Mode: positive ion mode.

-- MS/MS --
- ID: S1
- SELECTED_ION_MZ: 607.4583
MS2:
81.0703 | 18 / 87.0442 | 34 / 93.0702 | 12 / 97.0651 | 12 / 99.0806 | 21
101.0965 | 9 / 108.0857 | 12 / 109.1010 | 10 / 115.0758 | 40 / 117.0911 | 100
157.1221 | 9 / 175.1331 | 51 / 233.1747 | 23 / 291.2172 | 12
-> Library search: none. Candidate ion formulas, none certain: C36H63O7+ 0.84. If right, neutral C36H62O7, [M+H]+. If C36H63O7+: main product ions: 291.2172 C15H31O5+, 233.1747 C12H25O4+, 175.1331 C9H19O3+, 157.1221 C9H17O2+, 117.0911 C6H13O2+, 115.0758 C6H11O2+, 109.1010 C8H13+, 101.0965 C6H13O+, 99.0806 C6H11O+, 97.0651 C6H9O+, 93.0702 C7H9+, 87.0442 C4H7O2+, 81.0703 C6H9+. Retention time: 11.4 min.

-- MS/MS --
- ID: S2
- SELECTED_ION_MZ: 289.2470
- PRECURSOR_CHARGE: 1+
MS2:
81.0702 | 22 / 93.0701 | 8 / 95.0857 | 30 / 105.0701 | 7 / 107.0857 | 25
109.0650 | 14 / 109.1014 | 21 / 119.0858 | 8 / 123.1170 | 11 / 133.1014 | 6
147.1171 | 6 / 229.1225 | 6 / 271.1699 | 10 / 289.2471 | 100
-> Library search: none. Formula: undetermined. Low-mass fragments fit 81.0702 C6H9+. Retention time: 8.1 min.

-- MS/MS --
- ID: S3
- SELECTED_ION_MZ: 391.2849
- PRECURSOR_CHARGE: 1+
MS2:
85.1014 | 14 "C6H13+" / 89.0599 | 76 / 107.0705 | 5 "C4H11O3+" / 133.0862 | 28 / 149.0236 | 100 "C8H5O3+"
151.0968 | 4 "C6H15O4+" / 167.0342 | 10 "C8H7O4+" / 177.1126 | 4 / 195.1230 | 15
-> Ion C24H39O4+, likely [M+H]+ of C24H38O4; structure open. Retention time: 11.4 min.

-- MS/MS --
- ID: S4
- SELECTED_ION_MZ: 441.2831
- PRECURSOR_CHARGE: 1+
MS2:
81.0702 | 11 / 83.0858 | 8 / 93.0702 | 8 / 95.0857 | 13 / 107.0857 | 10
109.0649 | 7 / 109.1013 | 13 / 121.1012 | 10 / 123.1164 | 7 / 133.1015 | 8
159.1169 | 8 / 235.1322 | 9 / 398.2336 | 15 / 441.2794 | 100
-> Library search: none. Formula: undetermined. Low-mass fragments fit 159.1169 C12H15+, 133.1015 C10H13+, 121.1012 C9H13+, 109.1013 C8H13+, 109.0649 C7H9O+, 107.0857 C8H11+, 95.0857 C7H11+, 93.0702 C7H9+, 83.0858 C6H11+, 81.0702 C6H9+. Retention time: 10.9 min.

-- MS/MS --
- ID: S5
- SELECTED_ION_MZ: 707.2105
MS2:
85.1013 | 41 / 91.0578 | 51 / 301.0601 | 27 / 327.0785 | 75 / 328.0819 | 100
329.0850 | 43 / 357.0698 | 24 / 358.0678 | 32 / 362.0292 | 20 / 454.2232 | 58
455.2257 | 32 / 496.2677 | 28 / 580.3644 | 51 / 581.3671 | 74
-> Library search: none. Formula: undetermined. Low-mass fragments fit 85.1013 C6H13+. Retention time: 12.0 min.

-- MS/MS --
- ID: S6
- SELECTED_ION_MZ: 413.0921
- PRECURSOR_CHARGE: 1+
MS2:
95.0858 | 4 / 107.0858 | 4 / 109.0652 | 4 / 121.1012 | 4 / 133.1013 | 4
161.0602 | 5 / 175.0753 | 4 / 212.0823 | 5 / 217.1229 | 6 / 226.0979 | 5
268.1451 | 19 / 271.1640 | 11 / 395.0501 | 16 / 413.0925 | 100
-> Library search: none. Formula: undetermined. Low-mass fragments fit 133.1013 C10H13+, 121.1012 C9H13+, 109.0652 C7H9O+, 107.0858 C8H11+, 95.0858 C7H11+. Retention time: 8.4 min.

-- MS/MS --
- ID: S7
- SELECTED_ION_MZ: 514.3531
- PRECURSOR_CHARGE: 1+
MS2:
151.0757 | 22 "C9H11O2+" / 283.1335 | 23 "C18H19O3+" / 299.1283 | 18 "C18H19O4+" / 311.1281 | 40 / 311.2012 | 15 "C21H27O2+"
339.1956 | 15 "C22H27O3+ (loss of C9H21NO2)" / 349.1815 | 11 / 367.1910 | 51 / 385.2019 | 35 "C23H29O5+ (loss of C8H19N)" / 423.2538 | 56
441.2642 | 100 "C27H37O5+ (loss of C4H11N)" / 479.3160 | 19 "C31H43O4+ (loss of H2O + NH3)" / 497.3273 | 23 "C31H45O5+ (loss of NH3)" / 514.3560 | 11 "precursor"
-> Best ion formula, uncertain: C31H48NO5+. Retention time: 11.2 min.

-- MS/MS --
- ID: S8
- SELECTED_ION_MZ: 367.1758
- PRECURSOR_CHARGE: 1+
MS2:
215.1072 | 20 "C14H15O2+ (loss of C5H12O5)" / 229.1226 | 20 "C15H17O2+ (loss of C4H10O5)" / 243.1385 | 22 "C16H19O2+ (loss of C3H8O5)" / 257.1180 | 23 "C16H17O3+ (loss of C3H10O4)" / 275.1286 | 25 "C16H19O4+ (loss of C3H8O3)"
281.2017 | 100 / 285.1490 | 23 "C18H21O3+ (loss of CH6O4)" / 303.1239 | 31 "C17H19O5+ (loss of C2H8O2)" / 303.1600 | 28 "C18H23O4+ (loss of CH2O2 + H2O)" / 321.1349 | 23 "C17H21O6+ (loss of C2H6O)"
331.1177 | 20 / 331.1549 | 36 "C19H23O5+ (loss of 2 H2O)" / 349.1297 | 27 / 349.1669 | 30
-> Ion C19H27O7+, likely [M+H]+ of C19H26O7; structure open. Retention time: 5.1 min.

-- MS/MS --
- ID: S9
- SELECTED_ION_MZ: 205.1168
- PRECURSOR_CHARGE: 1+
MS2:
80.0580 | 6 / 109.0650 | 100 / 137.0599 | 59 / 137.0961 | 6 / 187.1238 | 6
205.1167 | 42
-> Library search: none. Formula: undetermined. Low-mass fragments fit 137.0961 C9H13O+. Retention time: 2.9 min.

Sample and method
Source given for the study: environmental samples
MS platform: Q Exactive
Preparation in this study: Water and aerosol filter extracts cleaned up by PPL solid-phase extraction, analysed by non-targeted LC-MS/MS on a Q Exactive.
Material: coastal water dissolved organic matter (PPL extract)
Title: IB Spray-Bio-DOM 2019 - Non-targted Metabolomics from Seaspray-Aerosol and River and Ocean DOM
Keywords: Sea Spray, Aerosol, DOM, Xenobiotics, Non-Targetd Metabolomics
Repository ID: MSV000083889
